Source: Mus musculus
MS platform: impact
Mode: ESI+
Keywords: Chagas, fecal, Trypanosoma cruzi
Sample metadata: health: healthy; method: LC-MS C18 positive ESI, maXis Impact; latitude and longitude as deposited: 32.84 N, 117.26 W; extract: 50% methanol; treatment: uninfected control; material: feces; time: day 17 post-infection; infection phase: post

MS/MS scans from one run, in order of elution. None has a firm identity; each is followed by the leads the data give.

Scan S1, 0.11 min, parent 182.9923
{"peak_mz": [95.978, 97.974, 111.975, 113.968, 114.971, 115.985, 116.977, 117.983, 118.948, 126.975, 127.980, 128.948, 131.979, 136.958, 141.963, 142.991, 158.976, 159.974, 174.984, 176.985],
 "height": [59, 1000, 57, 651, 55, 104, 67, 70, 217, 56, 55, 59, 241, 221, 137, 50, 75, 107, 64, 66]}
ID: Likely inorganic or metal-containing ion.

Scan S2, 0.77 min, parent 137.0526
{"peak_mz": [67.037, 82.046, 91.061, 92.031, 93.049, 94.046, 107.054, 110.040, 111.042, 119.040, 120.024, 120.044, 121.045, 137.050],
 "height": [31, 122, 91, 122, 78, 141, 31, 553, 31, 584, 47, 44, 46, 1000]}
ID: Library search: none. Formula: undetermined. Mass differences fit HNCO to 94.046, CH3NO to 92.031.

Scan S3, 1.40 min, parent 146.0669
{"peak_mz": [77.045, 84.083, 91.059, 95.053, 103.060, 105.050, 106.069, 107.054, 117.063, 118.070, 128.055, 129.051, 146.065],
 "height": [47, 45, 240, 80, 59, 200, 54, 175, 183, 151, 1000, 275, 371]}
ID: Fragment formulas: 128.055 C6H10NS+, 107.054 C4H11OS+, 91.059 C4H11S+. Ion C6H12NOS+, likely [M+H]+ of C6H11NOS; structure open.

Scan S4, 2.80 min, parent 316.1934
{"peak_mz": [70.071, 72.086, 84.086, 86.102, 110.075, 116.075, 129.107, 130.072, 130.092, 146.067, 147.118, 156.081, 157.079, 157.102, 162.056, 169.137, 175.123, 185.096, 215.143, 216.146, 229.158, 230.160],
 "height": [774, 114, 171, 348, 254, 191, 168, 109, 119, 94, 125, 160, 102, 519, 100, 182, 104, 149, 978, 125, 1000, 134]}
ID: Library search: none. Formula: undetermined. By mass alone: 147.118 C11H15+.

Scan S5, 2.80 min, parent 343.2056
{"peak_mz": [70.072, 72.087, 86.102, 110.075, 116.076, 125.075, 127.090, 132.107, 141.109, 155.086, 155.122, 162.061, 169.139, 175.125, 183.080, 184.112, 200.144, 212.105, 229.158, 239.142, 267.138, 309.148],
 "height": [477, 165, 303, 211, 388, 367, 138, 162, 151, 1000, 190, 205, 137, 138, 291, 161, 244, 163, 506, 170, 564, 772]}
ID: Probably not a sample metabolite as such: calcium adduct ion, CaC16H33NO4+.

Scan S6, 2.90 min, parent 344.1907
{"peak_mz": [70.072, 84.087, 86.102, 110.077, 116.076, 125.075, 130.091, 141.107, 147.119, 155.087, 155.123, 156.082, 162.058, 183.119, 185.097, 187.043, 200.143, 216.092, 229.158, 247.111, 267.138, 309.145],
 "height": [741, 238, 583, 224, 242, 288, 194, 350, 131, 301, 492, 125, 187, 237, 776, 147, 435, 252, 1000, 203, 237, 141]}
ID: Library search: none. Formula: undetermined. By mass alone: 156.082 C11H10N+, 155.087 C12H11+, 147.119 C11H15+.

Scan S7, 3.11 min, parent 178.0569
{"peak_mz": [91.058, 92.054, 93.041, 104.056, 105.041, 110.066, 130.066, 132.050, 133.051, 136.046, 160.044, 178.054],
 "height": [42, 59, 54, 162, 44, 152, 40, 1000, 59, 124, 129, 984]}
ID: Ion C6H12NO3S+, likely [M+H]+ of C6H11NO3S; structure open.

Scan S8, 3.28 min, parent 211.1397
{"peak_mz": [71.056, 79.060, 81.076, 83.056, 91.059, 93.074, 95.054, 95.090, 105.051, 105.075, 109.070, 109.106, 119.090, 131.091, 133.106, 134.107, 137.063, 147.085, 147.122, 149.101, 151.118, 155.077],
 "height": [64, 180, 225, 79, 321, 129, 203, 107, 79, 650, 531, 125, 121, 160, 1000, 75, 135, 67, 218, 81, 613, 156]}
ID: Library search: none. Formula: undetermined. Mass differences fit C4H8 to 155.077, C2H4O2 to 151.118.

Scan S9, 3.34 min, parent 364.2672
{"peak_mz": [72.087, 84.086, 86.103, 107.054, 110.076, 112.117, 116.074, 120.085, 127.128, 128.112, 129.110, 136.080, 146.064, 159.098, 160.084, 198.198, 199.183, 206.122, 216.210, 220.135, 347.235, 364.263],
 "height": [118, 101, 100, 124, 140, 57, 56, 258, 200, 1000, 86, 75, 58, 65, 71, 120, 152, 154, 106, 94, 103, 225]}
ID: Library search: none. Formula: undetermined.

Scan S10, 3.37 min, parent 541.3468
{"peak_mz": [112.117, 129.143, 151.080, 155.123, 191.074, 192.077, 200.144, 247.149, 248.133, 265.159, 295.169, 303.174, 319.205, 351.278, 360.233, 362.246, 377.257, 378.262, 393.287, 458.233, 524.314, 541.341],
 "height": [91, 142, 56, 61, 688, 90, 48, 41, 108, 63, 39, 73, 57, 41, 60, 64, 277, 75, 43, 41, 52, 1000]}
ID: Fragment formulas: 524.314 C30H42N3O5+, 393.287 C21H37N4O3+, 377.257 C20H33N4O3+, 362.246 C20H32N3O3+, 265.159 C19H21O+, 200.144 C14H18N+. Ion C30H45N4O5+, likely [M+H]+ of C30H44N4O5; structure open.

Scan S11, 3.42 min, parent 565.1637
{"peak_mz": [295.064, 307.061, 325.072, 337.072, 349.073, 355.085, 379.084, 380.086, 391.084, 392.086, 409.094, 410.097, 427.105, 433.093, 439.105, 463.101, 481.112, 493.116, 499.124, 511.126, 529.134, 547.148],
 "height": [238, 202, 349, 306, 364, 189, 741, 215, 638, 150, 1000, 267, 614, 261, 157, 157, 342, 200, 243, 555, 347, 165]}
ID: Tentative composition C26H29O14+. This scan alone may not settle the call.

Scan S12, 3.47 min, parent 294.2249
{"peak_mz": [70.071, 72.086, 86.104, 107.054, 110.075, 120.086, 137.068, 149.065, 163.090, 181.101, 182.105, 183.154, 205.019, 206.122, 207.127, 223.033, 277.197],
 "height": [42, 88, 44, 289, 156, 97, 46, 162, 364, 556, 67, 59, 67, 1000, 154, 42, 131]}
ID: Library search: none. Candidate ion formulas, none certain: C13H32N3O2S+ 0.29.

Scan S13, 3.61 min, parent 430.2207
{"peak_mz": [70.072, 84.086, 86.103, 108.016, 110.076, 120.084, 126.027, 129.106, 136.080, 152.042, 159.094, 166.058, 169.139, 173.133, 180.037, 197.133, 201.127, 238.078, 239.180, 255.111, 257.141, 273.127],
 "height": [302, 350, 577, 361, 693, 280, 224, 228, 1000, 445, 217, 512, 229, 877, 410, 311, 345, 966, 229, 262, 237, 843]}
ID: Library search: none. Formula: undetermined.

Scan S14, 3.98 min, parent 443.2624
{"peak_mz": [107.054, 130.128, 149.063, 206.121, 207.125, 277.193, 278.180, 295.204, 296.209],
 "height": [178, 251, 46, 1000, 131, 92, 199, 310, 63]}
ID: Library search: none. Candidate ion formulas, none certain: C22H39N2O5S+ 0.08.

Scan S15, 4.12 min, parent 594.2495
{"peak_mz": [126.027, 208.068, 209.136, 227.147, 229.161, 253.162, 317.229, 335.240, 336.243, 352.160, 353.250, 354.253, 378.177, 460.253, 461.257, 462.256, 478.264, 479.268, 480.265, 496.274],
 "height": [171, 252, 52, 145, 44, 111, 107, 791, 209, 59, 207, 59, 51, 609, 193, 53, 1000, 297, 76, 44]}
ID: Assigned ions: 460.253 C22H38NO9+, 227.147 C13H23OS+. Ion C26H44NO10S2+, likely [M+H]+ of C26H43NO10S2; structure open. Likely class: Steroids and steroid derivatives.
